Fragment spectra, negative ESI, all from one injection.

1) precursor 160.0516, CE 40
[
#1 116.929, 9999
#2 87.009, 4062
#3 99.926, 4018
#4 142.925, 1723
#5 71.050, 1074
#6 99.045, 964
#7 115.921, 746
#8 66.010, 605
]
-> By mass alone: 99.045 C5H7O2-. No formula scored well. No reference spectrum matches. tR 0.5 min.

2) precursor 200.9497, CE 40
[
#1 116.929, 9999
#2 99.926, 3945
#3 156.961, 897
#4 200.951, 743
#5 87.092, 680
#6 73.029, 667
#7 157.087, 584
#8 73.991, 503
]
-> Likely inorganic or metal-containing ion. tR 0.5 min.

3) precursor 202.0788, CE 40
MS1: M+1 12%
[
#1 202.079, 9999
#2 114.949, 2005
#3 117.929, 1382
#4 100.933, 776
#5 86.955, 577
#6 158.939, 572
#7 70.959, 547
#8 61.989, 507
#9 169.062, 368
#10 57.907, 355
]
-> No formula scored well. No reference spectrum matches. tR 0.5 min.

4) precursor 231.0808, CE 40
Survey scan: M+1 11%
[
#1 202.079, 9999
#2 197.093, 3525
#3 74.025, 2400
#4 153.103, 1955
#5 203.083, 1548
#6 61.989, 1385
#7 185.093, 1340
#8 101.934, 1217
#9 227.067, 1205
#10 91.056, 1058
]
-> Precursor loses H2S to 197.093. Formula candidates: C9H15N2O3S- (score 0.51, explains 51%). Under C9H15N2O3S-: main product ions: 197.093 C9H13N2O3-, 185.093 C8H13N2O3-, 153.103 C8H13N2O-, 91.056 C7H7-, 74.025 C2H4NO2-. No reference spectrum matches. tR 0.5 min.

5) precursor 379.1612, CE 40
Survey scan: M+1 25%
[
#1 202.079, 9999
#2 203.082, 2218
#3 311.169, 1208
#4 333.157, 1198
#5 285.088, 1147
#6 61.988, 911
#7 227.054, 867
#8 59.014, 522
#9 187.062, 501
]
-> Precursor loses CH2O2 to 333.157. By mass alone: 59.014 C2H3O2-. No formula scored well. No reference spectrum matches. tR 0.5 min.

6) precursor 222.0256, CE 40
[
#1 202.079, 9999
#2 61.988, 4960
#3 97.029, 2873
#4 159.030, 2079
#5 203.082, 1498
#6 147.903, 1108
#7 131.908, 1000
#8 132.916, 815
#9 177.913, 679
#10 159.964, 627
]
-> By mass alone: 159.030 C6H7O5-. No formula scored well. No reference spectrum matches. tR 0.6 min.

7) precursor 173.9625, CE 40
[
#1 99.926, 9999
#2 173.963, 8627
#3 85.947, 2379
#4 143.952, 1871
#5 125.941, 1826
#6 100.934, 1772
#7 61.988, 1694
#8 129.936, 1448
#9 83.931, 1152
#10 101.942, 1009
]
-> Likely inorganic or metal-containing ion. The spectrum may be mixed. tR 0.6 min.

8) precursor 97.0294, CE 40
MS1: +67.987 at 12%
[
#1 97.030, 9999 C5H5O2- precursor
#2 69.035, 2966 C4H5O- (loss of CO)
#3 78.959, 2844
]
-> Likely formula C5H6O2 ([M-H]-, ion C5H5O2-). tR 0.6 min.

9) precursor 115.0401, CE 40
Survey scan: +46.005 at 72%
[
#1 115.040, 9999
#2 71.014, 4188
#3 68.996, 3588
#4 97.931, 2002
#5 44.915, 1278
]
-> Likely formula C5H8O3 ([M-H]-, ion C5H7O3-). tR 0.6 min.

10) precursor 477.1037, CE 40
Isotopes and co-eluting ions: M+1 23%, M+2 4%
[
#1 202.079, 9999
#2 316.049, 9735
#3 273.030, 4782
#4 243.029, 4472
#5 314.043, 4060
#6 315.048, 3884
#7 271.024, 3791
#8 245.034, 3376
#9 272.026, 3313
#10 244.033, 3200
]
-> Isorhamnetin-3-O-glucoside, COc1cc(-c2oc3cc(O)cc(O)c3c(=O)c2OC2OC(CO)C(O)C(O)C2O)ccc1O or a close isomer (C22H22O12, [M-H]-). Some main peaks are unassigned, so the spectrum may be mixed. tR 0.6 min.

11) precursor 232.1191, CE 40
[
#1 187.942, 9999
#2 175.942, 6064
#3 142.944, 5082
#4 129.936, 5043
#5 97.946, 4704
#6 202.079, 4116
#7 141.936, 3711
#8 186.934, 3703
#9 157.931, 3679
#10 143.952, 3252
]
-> Tentative composition C10H18NO5-. This spectrum alone may not be enough to confirm it. Some main peaks are unassigned, so the spectrum may be mixed. The spectrum may be mixed. tR 0.6 min.

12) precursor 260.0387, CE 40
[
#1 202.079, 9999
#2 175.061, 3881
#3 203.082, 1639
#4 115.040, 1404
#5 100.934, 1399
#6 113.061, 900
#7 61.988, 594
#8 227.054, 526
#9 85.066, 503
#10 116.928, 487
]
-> No formula scored well. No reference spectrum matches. tR 0.6 min.

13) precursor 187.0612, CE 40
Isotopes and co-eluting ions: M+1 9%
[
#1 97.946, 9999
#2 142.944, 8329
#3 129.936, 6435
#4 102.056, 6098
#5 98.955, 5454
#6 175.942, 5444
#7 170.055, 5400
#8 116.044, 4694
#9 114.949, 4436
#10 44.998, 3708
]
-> Tentative composition C8H11O5-. Some main peaks are unassigned, so the spectrum may be mixed. tR 0.6 min.

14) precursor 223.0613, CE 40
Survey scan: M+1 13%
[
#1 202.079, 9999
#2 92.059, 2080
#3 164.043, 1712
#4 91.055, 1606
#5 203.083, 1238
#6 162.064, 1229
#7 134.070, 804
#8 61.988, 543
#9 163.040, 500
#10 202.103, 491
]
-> Likely formula C11H12O5 ([M-H]-, ion C11H11O5-). Some main peaks are unassigned, so the spectrum may be mixed. tR 0.7 min.

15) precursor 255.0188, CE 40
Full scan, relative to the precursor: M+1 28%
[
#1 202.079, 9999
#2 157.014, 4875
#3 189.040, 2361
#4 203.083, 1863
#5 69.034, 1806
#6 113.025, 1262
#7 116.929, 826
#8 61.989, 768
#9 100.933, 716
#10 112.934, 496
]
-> By mass alone: 113.025 C5H5O3-, 69.034 C4H5O-. No formula scored well. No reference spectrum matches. tR 0.7 min.

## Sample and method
Instrument: Thermo Orbitrap Exploris 240
Run details: run type: pooled QC; tissue factor: Pooled Sample; treatment factor: No Treatment; chromatography: HILIC; Acquity BEH (50 mm length × 2.1 mm i.d. 1.7 µm particle size); material: Plant
Project: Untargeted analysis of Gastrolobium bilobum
